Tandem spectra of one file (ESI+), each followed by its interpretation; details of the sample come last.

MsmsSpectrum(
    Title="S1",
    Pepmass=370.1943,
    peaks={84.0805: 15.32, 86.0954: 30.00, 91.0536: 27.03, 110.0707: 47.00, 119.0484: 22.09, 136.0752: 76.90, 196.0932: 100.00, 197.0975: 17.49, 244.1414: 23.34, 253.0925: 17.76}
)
Small ions: 110.0707 C5H8N3+, 91.0536 C7H7+, 86.0954 C5H12N+. tR 2.6 min.

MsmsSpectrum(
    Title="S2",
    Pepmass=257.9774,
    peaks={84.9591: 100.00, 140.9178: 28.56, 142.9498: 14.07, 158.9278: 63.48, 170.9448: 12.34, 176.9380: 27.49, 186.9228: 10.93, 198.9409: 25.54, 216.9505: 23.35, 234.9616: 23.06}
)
Likely inorganic or metal-containing ion. tR 0.2 min.

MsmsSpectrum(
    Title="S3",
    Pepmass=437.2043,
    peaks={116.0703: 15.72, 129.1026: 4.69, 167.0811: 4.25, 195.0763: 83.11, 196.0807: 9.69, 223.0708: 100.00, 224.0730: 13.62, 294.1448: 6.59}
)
Ion formula probably C20H29N4O7+. tR 2.5 min.

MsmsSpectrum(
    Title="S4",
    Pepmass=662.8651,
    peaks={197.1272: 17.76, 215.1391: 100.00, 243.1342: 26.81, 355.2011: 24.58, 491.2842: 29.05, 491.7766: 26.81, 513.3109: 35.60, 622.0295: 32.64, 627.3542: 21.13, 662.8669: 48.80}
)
No annotation. tR 2.6 min.

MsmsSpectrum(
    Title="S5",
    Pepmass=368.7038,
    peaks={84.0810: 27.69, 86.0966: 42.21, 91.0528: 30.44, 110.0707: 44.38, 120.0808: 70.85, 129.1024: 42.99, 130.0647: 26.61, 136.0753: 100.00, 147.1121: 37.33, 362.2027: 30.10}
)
Small ions: 129.1024 C6H13N2O+, 120.0808 C8H10N+, 110.0707 C5H8N3+. tR 2.6 min.

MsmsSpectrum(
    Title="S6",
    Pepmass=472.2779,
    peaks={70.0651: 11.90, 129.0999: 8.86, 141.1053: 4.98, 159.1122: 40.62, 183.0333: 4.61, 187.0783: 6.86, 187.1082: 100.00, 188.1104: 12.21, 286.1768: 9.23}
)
Ion formula probably C21H38N5O7+. tR 2.4 min.

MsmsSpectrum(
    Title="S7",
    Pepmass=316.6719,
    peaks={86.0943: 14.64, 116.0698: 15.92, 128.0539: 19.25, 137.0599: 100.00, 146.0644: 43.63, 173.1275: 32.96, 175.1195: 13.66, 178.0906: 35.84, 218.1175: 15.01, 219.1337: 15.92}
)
Small ions: 116.0698 C5H10NO2+. tR 0.5 min.

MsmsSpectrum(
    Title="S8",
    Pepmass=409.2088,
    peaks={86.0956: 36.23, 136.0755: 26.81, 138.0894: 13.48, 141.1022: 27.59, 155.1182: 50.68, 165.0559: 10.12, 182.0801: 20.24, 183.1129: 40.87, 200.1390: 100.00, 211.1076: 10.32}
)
[M+H]+ of C19H28N4O6; a weak lead is Asn-Leu-Tyr, CC(C)CC(NC(=O)C(N)CC(N)=O)C(=O)NC(Cc1ccc(O)cc1)C(=O)O or something close to it. Likely class: Polypeptides. tR 2.5 min.
Ranked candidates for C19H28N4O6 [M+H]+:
- Asn-Leu-Tyr, CC(C)CC(NC(=O)C(N)CC(N)=O)C(=O)NC(Cc1ccc(O)cc1)C(=O)O, p=0.42
- Asn-Ile-Tyr, CCC(C)C(NC(=O)C(N)CC(N)=O)C(=O)NC(Cc1ccc(O)cc1)C(=O)O, p=0.10
- not listed, p=0.48

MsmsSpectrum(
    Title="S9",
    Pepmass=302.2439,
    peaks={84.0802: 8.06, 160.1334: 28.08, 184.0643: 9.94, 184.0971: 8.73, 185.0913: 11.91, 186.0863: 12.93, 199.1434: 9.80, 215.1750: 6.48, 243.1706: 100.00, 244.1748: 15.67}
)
Ion formula probably C15H32N3O3+. tR 0.2 min.

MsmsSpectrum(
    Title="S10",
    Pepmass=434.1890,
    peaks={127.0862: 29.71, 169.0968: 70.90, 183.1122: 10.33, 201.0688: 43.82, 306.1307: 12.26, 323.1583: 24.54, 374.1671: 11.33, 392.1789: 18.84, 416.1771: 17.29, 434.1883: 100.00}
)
Likely formula C17H31N5O4S2 ([M+H]+, ion C17H32N5O4S2+). Likely class: Carboxylic acids and derivatives. tR 0.4 min.

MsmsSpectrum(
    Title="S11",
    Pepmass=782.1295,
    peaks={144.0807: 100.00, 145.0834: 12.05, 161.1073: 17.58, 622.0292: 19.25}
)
Small ions: 161.1073 C10H13N2+, 144.0807 C10H10N+. tR 1.2 min.

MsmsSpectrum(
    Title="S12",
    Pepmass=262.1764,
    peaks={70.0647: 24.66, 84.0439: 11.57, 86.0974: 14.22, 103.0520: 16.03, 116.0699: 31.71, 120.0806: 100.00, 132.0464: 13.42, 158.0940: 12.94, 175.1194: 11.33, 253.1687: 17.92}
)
Small ions: 116.0699 C5H10NO2+, 84.0439 C4H6NO+, 70.0647 C4H8N+. tR 2.3 min.

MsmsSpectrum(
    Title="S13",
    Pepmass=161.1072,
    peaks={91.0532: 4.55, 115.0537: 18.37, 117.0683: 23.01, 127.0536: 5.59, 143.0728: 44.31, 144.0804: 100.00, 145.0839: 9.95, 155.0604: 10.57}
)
Likely Tryptamine, NCCc1c[nH]c2ccccc12 (C10H12N2, [M+H]+). Likely class: Indoles and derivatives. tR 1.2 min.
Ranked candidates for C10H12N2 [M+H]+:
- Tryptamine, NCCc1c[nH]c2ccccc12, p=0.83
- not listed, p=0.17

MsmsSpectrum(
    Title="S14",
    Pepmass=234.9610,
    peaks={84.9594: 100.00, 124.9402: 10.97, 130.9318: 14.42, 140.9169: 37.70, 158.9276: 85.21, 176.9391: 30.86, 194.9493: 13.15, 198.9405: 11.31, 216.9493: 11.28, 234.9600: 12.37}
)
Likely inorganic or metal-containing ion. tR 0.2 min.

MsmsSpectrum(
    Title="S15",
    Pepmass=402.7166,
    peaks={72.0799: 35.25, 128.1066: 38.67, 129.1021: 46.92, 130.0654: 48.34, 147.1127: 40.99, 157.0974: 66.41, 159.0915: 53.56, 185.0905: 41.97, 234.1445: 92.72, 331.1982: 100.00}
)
Small ions: 159.0915 C10H11N2+, 130.0654 C9H8N+, 129.1021 C6H13N2O+. tR 2.6 min.

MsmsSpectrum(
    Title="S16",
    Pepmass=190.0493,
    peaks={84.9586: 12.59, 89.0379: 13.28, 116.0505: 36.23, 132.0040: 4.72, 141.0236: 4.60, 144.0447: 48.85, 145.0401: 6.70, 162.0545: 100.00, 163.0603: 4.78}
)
Likely Kynurenic acid, O=C(O)c1cc(=O)c2ccccc2[nH]1 (C10H7NO3, [M+H]+). Likely class: Quinolines and derivatives. tR 1.3 min.
Ranked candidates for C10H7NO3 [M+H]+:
- Kynurenic acid, O=C(O)c1cc(=O)c2ccccc2[nH]1, p=0.77
- 8-hydroxy-2-quinolinecarboxylic acid, O=C(O)c1ccc2cccc(O)c2n1, p=0.05
- not listed, p=0.18

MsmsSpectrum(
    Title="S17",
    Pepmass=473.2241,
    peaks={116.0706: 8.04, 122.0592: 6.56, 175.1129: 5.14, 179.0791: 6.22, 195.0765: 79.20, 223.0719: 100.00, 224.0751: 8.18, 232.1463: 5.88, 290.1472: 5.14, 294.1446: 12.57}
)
Ion formula probably C20H33N4O9+. Another ion of the same compound would help confirm this. tR 0.9 min.

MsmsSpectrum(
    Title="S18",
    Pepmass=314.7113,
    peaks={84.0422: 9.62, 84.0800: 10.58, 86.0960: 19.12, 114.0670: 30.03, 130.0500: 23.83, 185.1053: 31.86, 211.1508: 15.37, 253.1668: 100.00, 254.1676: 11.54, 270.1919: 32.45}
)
Small ions: 86.0960 C5H12N+, 84.0800 C5H10N+. tR 2.7 min.

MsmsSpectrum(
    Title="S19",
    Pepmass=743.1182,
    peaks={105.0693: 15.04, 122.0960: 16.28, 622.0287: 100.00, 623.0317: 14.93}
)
Small ions: 122.0960 C8H12N+, 105.0693 C8H9+. tR 0.6 min.

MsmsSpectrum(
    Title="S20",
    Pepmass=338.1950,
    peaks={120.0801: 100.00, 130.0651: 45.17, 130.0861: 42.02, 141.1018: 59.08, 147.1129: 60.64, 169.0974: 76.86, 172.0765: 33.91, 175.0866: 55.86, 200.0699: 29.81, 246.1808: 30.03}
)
Ion formula probably C16H29NNaO5+. Another ion of the same compound would help confirm this. tR 2.7 min.

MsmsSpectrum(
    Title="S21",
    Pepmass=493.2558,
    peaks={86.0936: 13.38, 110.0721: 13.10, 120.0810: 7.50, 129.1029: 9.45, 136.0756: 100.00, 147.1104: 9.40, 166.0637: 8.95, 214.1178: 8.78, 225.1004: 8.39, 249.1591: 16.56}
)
Small ions: 136.0756 C8H10NO+, 120.0810 C8H10N+. tR 2.6 min.

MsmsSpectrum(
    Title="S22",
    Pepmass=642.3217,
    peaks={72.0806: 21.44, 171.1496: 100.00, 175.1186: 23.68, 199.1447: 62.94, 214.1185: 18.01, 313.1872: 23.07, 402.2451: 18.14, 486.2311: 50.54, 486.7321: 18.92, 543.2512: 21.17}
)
Small ions: 171.1496 C9H19N2O+, 72.0806 C4H10N+. tR 2.5 min.

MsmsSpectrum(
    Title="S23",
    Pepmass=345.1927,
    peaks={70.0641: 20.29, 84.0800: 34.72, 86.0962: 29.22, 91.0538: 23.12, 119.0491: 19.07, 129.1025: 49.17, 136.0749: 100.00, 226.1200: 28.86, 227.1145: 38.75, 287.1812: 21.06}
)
Candidate ion formulas, none certain: C18H25N4O3+ 0.20. Small ions: 129.1025 C6H13N2O+, 86.0962 C5H12N+, 84.0800 C5H10N+. tR 2.5 min.

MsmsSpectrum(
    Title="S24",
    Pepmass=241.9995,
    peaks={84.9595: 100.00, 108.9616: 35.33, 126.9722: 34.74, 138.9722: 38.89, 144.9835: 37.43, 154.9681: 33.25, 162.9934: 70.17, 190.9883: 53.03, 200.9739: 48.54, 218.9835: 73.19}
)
Likely inorganic or metal-containing ion. tR 0.2 min.

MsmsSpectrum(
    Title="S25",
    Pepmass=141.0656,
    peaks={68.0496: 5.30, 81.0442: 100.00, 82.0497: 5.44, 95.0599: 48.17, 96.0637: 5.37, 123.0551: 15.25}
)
Likely imidazole propionate, O=C(O)CCc1c[nH]cn1 (C6H8N2O2, [M+H]+). Likely class: Azoles. tR 0.3 min.
Ranked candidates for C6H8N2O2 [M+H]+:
- imidazole propionate, O=C(O)CCc1c[nH]cn1, p=0.71
- not listed, p=0.29

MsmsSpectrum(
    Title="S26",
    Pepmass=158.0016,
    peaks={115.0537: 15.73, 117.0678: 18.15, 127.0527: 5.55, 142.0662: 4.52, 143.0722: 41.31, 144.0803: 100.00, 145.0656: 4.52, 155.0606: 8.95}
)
No annotation. tR 1.3 min.

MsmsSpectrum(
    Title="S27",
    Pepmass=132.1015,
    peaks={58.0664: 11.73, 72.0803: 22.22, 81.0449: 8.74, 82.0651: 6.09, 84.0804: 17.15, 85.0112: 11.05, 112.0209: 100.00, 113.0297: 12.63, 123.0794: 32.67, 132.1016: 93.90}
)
Likely formula C6H13NO2 ([M+H]+, ion C6H14NO2+). Some main peaks are unassigned, so the spectrum may be mixed. tR 0.2 min.

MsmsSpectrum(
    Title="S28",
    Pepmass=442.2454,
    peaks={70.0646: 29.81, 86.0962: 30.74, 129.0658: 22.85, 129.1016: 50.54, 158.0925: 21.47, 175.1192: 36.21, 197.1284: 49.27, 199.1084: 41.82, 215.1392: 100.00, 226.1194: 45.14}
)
Small ions: 86.0962 C5H12N+, 70.0646 C4H8N+. tR 2.6 min.

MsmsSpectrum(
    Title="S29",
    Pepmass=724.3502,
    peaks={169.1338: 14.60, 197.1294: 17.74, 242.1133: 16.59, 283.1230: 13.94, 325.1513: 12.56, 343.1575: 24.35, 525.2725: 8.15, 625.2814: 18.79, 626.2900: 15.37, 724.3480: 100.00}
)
Likely formula C32H49N7O12 ([M+H]+, ion C32H50N7O12+). tR 2.4 min.
Ranked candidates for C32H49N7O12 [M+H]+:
- CC(C)C(N)C(=O)N1CCCC1C(=O)NC(CO)C(=O)NCC(=O)NC(C(=O)NC(C(=O)NC(Cc1ccc(O)cc1)C(=O)O)C(C)O)C(C)O (in silico), p=0.19
- not listed, p=0.81

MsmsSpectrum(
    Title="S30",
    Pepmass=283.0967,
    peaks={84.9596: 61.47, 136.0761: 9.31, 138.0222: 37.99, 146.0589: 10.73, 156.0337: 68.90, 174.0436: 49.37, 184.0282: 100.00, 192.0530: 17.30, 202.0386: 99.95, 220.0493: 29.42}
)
Reads as calcium adduct ion (CaC11H19N2O4+). tR 0.5 min.

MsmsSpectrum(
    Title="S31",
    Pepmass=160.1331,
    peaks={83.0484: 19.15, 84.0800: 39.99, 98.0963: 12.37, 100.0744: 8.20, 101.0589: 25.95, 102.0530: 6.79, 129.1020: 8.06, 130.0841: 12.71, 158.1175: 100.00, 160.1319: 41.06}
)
The ion is C8H18NO2+. tR 0.3 min.

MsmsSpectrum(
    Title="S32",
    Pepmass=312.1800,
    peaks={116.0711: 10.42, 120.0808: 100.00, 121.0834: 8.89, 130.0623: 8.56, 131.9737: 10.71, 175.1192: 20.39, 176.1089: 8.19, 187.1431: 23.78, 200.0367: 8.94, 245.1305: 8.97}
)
Candidate ion formulas, none certain: C16H26NO5+ 0.30. Small ions: 120.0808 C8H10N+, 116.0711 C5H10NO2+. tR 2.6 min.

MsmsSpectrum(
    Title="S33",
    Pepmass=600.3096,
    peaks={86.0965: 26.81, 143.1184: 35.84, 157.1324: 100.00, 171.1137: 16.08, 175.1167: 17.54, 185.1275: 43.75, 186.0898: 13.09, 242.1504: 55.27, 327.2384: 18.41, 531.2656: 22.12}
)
Small ions: 143.1184 C7H15N2O+, 86.0965 C5H12N+. tR 2.6 min.

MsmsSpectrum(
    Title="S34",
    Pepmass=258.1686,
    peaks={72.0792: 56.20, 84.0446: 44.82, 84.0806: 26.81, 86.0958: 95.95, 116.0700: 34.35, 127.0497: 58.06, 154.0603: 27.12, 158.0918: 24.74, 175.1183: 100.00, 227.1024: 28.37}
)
Ion formula probably C13H24NO4+. The call may need more than this one scan. Some main peaks are unassigned, so the spectrum may be mixed. tR 0.4 min.

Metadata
Species: Acinonyx jubatus
Mass spectrometer: maXis
Study: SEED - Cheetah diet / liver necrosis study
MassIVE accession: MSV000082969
